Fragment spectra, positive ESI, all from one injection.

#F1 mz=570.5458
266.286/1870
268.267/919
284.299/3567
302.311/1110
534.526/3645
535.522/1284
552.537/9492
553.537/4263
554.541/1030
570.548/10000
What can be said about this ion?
Ion formula probably C35H72NO4+. A better scan would help confirm this. Estimated probability 0.76. Retention 420 s.
Peak assignments: m/z 534.526 C35H68NO2+ (2 H2O lost); m/z 552.537 C35H70NO3+ (H2O lost); m/z 570.548 C35H72NO4+ precursor

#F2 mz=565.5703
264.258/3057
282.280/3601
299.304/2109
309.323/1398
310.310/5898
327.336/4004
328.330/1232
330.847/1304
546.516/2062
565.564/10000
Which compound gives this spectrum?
Composition C36H73N2O2+; not identified further. A better scan would help confirm this. Retention 437 s.

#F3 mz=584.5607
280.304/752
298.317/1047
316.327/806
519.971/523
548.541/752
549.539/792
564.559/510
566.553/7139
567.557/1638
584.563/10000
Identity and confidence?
C36H74NO4+; most likely C36H73NO4 as [M+H]+. No structure assigned. Estimated probability 0.78. Retention 435 s.
Peak assignments: m/z 548.541 C36H70NO2+ (2 H2O lost); m/z 566.553 C36H72NO3+ (H2O lost); m/z 584.563 C36H74NO4+ precursor

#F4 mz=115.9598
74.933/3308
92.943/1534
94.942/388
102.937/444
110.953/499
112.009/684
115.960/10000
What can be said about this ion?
Reads as inorganic or metal-containing ion. Estimated probability 0.80. Retention 446 s.

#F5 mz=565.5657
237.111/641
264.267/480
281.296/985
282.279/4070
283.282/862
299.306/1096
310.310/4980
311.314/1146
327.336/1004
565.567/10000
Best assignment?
Likely N-[2-(hexadecanoylamino)ethyl]octadecanamide, CCCCCCCCCCCCCCCCCC(=O)NCCNC(=O)CCCCCCCCCCCCCCC or a close isomer (C36H72N2O2, [M+H]+). Estimated probability 0.71. Retention 442 s.
Possible structures for C36H72N2O2 [M+H]+ (probability): N-[2-(hexadecanoylamino)ethyl]octadecanamide, CCCCCCCCCCCCCCCCCC(=O)NCCNC(=O)CCCCCCCCCCCCCCC, p=71%; not listed, p=29%
Peak assignments: m/z 264.267 C18H34N+; m/z 281.296 C18H37N2+; m/z 282.279 C18H36NO+; m/z 299.306 C18H39N2O+; m/z 310.310 C20H40NO+; m/z 327.336 C20H43N2O+; m/z 565.567 C36H73N2O2+ precursor

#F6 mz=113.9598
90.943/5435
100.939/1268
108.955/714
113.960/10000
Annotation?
Reads as inorganic or metal-containing ion. Estimated probability 0.80. Retention 455 s.

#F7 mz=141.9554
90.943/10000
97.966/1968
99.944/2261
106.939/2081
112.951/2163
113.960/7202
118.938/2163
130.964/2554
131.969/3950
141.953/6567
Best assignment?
Reads as inorganic or metal-containing ion. Estimated probability 0.80. Retention 452 s.

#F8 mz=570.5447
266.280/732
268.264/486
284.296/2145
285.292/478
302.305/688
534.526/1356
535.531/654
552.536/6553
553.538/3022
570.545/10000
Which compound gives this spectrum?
Tentatively the lipid Cer 35:0;O3 (C35H71NO4, [M+H]+). Estimated probability 0.51. Retention 421 s.
Peak assignments: m/z 268.264 C17H34NO+; m/z 284.296 C18H38NO+; m/z 302.305 C18H40NO2+; m/z 534.526 C35H68NO2+ (2 H2O lost); m/z 552.536 C35H70NO3+ (H2O lost); m/z 570.545 C35H72NO4+ precursor

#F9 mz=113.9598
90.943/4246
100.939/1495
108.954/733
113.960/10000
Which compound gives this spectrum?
Reads as inorganic or metal-containing ion. Estimated probability 0.80. Retention 456 s.

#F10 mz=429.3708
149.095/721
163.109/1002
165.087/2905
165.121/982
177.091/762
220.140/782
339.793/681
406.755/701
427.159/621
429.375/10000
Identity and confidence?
Composition C29H49O2+; not identified further. A better scan would help confirm this. Retention 422 s.

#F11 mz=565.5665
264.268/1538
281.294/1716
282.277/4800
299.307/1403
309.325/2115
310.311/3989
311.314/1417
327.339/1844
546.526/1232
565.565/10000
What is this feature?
[M+H]+ of C36H72N2O2; a weak lead is N-[2-(hexadecanoylamino)ethyl]octadecanamide, CCCCCCCCCCCCCCCCCC(=O)NCCNC(=O)CCCCCCCCCCCCCCC or something close to it. Estimated probability 0.70. Retention 438 s.
Possible structures for C36H72N2O2 [M+H]+ (probability): N-[2-(hexadecanoylamino)ethyl]octadecanamide, CCCCCCCCCCCCCCCCCC(=O)NCCNC(=O)CCCCCCCCCCCCCCC, p=70%; not listed, p=30%
Peak assignments: m/z 264.268 C18H34N+; m/z 281.294 C18H37N2+; m/z 282.277 C18H36NO+; m/z 299.307 C18H39N2O+; m/z 309.325 C20H41N2+; m/z 310.311 C20H40NO+; m/z 327.339 C20H43N2O+; m/z 565.565 C36H73N2O2+ precursor

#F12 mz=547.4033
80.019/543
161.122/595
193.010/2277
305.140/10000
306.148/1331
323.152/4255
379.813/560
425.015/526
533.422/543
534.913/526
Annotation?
Ion formula probably C33H55O6+. Class: Benzene and substituted derivatives. Estimated probability 0.69. Retention 432 s.
Possible structures for C33H54O6 [M+H]+ (probability): Tris(2-ethylhexyl)trimellitate, CCCCC(CC)COC(=O)c1ccc(C(=O)OCC(CC)CCCC)c(C(=O)OCC(CC)CCCC)c1, p=23%; trioctyl benzene-1,2,4-tricarboxylate, CCCCCCCCOC(=O)c1ccc(C(=O)OCCCCCCCC)c(C(=O)OCCCCCCCC)c1, p=12%; not listed, p=65%
Peak assignments: m/z 305.140 C17H21O5+

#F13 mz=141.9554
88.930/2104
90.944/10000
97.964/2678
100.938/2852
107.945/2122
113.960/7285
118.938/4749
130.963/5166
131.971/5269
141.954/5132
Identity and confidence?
Reads as inorganic or metal-containing ion. Estimated probability 0.80. Retention 454 s.

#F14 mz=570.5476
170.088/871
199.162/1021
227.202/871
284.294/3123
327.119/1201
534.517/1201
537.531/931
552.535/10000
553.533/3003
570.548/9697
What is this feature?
Tentatively the lipid Cer 35:0;O3 (C35H71NO4, [M+H]+). Estimated probability 0.57. Retention 417 s.
Peak assignments: m/z 227.202 C14H27O2+; m/z 284.294 C18H38NO+; m/z 534.517 C35H68NO2+ (2 H2O lost); m/z 552.535 C35H70NO3+ (H2O lost); m/z 570.548 C35H72NO4+ precursor

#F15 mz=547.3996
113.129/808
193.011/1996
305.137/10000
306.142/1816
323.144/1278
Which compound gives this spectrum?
C33H55O6+; most likely C33H54O6 as [M+H]+. No structure assigned. Estimated probability 0.94. Retention 431 s.
Possible structures for C33H54O6 [M+H]+ (probability): Tris(2-ethylhexyl)trimellitate, CCCCC(CC)COC(=O)c1ccc(C(=O)OCC(CC)CCCC)c(C(=O)OCC(CC)CCCC)c1, p=30%; trioctyl benzene-1,2,4-tricarboxylate, CCCCCCCCOC(=O)c1ccc(C(=O)OCCCCCCCC)c(C(=O)OCCCCCCCC)c1, p=14%; tris(6-methylheptyl) benzene-1,2,4-tricarboxylate, CC(C)CCCCCOC(=O)c1ccc(C(=O)OCCCCCC(C)C)c(C(=O)OCCCCCC(C)C)c1, p=9%; trioctan-2-yl benzene-1,2,4-tricarboxylate, CCCCCCC(C)OC(=O)c1ccc(C(=O)OC(C)CCCCCC)c(C(=O)OC(C)CCCCCC)c1, p=4%; not listed, p=43%
Peak assignments: m/z 193.011 C9H5O5+; m/z 305.137 C17H21O5+; m/z 323.144 C17H23O6+

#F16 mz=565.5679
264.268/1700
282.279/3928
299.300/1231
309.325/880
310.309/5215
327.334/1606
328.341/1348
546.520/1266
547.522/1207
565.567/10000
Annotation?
Ion formula probably C36H73N2O2+. Estimated probability 0.52. Retention 438 s.
Possible structures for C36H72N2O2 [M+H]+ (probability): N-[4-(hexadecanoylamino)butyl]hexadecanamide, CCCCCCCCCCCCCCCC(=O)NCCCCNC(=O)CCCCCCCCCCCCCCC, p=21%; N-[2-(hexadecanoylamino)ethyl]octadecanamide, CCCCCCCCCCCCCCCCCC(=O)NCCNC(=O)CCCCCCCCCCCCCCC, p=11%; not listed, p=68%
Peak assignments: m/z 264.268 C18H34N+; m/z 282.279 C18H36NO+; m/z 309.325 C20H41N2+; m/z 310.309 C20H40NO+; m/z 327.334 C20H43N2O+; m/z 565.567 C36H73N2O2+ precursor

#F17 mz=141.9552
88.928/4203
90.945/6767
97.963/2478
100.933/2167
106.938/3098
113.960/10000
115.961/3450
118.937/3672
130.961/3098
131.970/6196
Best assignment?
Reads as inorganic or metal-containing ion. A better scan would help confirm this. Estimated probability 0.78. Retention 451 s.

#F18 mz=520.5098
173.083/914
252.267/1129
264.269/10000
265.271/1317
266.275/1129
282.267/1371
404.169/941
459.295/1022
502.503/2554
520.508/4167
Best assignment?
Ion formula probably C34H66NO2+. Estimated probability 0.89. Retention 435 s.
Peak assignments: m/z 252.267 C17H34N+; m/z 264.269 C18H34N+; m/z 520.508 C34H66NO2+ precursor

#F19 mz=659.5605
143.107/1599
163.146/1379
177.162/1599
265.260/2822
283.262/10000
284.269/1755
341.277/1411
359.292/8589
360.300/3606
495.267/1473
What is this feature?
Ion formula probably C42H75O5+. Estimated probability 0.60. Retention 427 s.
Peak assignments: m/z 143.107 C8H15O2+; m/z 163.146 C12H19+; m/z 177.162 C13H21+; m/z 283.262 C18H35O2+; m/z 359.292 C24H39O2+

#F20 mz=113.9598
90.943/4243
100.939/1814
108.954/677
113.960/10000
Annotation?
Reads as inorganic or metal-containing ion. Estimated probability 0.80. Retention 453 s.

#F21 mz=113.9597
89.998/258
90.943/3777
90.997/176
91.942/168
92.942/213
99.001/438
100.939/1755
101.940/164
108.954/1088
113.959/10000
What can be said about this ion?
Reads as inorganic or metal-containing ion. A better scan would help confirm this. Estimated probability 0.78. Retention 451 s.

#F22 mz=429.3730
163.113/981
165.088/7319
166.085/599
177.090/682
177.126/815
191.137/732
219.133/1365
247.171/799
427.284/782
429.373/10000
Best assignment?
Ion formula probably C29H49O2+. Retention 420 s.

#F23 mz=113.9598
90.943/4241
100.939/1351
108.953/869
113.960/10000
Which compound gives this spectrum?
Reads as inorganic or metal-containing ion. Estimated probability 0.80. Retention 454 s.

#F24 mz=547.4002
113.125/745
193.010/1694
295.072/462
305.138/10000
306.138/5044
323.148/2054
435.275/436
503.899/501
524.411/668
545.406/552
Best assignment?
[M+H]+ of C33H54O6; a weak lead is Tris(2-ethylhexyl)trimellitate, CCCCC(CC)COC(=O)c1ccc(C(=O)OCC(CC)CCCC)c(C(=O)OCC(CC)CCCC)c1 or something close to it. A better scan would help confirm this. Estimated probability 0.52. Retention 429 s.
Possible structures for C33H54O6 [M+H]+ (probability): Tris(2-ethylhexyl)trimellitate, CCCCC(CC)COC(=O)c1ccc(C(=O)OCC(CC)CCCC)c(C(=O)OCC(CC)CCCC)c1, p=31%; trioctyl benzene-1,2,4-tricarboxylate, CCCCCCCCOC(=O)c1ccc(C(=O)OCCCCCCCC)c(C(=O)OCCCCCCCC)c1, p=21%; trioctan-2-yl benzene-1,2,4-tricarboxylate, CCCCCCC(C)OC(=O)c1ccc(C(=O)OC(C)CCCCCC)c(C(=O)OC(C)CCCCCC)c1, p=4%; CCCCCC(C)COC(=O)c1ccc(C(=O)OCCC(C)CCCC)c(C(=O)OCCCCC(C)CC)c1, p=3%; not listed, p=41%
Peak assignments: m/z 305.138 C17H21O5+; m/z 323.148 C17H23O6+; m/z 435.275 C25H39O6+ (C8H16 lost)

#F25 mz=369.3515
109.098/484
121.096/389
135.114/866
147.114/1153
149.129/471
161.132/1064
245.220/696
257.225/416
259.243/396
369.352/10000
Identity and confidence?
Ion formula probably C27H45+. May be an in-source fragment. Retention 418 s.

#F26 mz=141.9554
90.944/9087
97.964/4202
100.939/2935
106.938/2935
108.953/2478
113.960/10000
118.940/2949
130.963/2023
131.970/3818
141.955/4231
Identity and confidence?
Reads as inorganic or metal-containing ion. Estimated probability 0.80. Retention 453 s.

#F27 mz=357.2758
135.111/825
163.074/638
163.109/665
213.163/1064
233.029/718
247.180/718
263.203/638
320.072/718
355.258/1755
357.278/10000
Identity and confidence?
Small ions: 135.111 C5H15N2O2+. Candidate ion formulas, none certain: C19H37N2O4+ (score 0.32, explains 47%). Retention 425 s.

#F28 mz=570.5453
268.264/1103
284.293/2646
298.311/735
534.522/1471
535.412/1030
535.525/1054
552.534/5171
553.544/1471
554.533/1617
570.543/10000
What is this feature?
C35H72NO4+; most likely C35H71NO4 as [M+H]+. No structure assigned. Estimated probability 0.74. Retention 418 s.
Peak assignments: m/z 268.264 C17H34NO+; m/z 284.293 C18H38NO+; m/z 298.311 C19H40NO+; m/z 534.522 C35H68NO2+ (2 H2O lost); m/z 552.534 C35H70NO3+ (H2O lost); m/z 570.543 C35H72NO4+ precursor

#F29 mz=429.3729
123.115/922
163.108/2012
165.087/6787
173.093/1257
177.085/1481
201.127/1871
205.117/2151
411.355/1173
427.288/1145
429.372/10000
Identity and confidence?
Ion formula probably C29H49O2+. Much of the strong signal is not assigned to this ion. Retention 421 s.

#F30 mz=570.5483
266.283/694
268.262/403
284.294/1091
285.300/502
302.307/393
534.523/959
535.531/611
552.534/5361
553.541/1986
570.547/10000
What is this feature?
Tentatively the lipid Cer 35:0;O3 (C35H71NO4, [M+H]+). Estimated probability 0.51. Retention 422 s.
Peak assignments: m/z 266.283 C18H36N+; m/z 268.262 C17H34NO+; m/z 284.294 C18H38NO+; m/z 302.307 C18H40NO2+; m/z 534.523 C35H68NO2+ (2 H2O lost); m/z 552.534 C35H70NO3+ (H2O lost); m/z 570.547 C35H72NO4+ precursor

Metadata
Organism: Homo sapiens
Mass spectrometer: maXis
Study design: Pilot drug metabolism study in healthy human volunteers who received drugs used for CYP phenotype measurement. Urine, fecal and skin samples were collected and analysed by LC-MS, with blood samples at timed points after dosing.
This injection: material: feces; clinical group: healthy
Dataset: DrugMetabolism
